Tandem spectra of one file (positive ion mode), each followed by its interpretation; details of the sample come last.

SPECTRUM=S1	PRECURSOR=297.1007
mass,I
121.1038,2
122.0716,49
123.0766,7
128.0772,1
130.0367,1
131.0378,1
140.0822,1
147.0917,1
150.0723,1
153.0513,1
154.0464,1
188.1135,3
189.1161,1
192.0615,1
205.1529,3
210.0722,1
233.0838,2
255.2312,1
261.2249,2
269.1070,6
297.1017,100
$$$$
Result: Ion formula probably C12H17N4O3S+. Confidence 0.78. RT = 36 s.
Peak assignments: m/z 297.1017 C12H17N4O3S+ precursor; m/z 269.1070 C11H17N4O2S+ loss of CO; m/z 233.0838 C11H13N4S+ loss of CH2O2 + H2O; m/z 122.0716 C6H8N3+

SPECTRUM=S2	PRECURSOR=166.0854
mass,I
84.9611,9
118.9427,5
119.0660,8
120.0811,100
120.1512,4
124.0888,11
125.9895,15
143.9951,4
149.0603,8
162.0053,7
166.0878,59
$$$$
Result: Ranked ion formulas (unconfirmed): C9H12NO2+ (46% of fragment height). The first would be C9H11NO2 as [M+H]+. Under C9H12NO2+: assigned ions: 149.0603 C9H9O2+, 120.0811 C8H10N+. RT = 37 s

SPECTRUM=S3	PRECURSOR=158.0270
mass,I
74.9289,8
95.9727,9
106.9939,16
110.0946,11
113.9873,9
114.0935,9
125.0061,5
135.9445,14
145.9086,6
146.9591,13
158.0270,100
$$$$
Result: Ion formula probably C6H8NO2S+. RT = 44 s

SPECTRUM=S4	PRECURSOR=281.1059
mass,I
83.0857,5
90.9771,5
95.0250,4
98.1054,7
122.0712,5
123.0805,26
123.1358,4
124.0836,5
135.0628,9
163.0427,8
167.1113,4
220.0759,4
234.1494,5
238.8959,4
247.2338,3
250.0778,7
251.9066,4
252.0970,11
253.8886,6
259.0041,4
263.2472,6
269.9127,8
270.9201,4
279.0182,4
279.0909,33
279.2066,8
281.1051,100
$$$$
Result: Ion formula probably C12H17N4O2S+. A better scan would help confirm this. RT = 63 s

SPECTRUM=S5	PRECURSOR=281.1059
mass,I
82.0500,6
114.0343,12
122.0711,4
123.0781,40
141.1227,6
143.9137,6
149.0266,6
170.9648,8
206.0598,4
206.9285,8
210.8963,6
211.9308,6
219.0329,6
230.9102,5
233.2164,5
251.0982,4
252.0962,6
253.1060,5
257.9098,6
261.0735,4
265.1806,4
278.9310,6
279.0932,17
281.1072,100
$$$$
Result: Ion formula probably C12H17N4O2S+. A better scan would help confirm this. RT = 65 s

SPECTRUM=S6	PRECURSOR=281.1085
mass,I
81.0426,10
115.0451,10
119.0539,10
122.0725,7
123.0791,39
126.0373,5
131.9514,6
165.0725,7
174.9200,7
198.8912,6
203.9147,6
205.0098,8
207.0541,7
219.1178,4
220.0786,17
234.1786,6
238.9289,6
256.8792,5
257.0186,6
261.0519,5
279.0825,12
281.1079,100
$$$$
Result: Ion formula probably C12H17N4O2S+. A better scan would help confirm this. RT = 66 s

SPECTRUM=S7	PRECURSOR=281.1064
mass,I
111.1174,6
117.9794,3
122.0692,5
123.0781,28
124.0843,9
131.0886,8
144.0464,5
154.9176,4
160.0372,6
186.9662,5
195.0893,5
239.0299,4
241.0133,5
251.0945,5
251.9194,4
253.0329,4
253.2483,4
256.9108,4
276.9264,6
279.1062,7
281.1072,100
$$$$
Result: Ion formula probably C12H17N4O2S+. A better scan would help confirm this. RT = 68 s

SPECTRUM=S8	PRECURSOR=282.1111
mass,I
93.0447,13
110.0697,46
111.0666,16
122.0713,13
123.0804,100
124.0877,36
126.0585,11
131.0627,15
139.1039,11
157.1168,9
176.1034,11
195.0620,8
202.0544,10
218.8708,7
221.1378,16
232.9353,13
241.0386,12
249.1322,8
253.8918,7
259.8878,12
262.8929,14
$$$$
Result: Low-mass fragments fit 123.0804 C8H11O+, 93.0447 C5H5N2+. RT = 75 s

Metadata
Organism or sample type: Homo sapiens
Acquired on: maXis
Study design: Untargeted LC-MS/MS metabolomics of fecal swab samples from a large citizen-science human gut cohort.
Clinical group: unhealthy (not otherwise specified)
Extract: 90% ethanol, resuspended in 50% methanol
Material: feces
Project: AmericanGut3K dataset
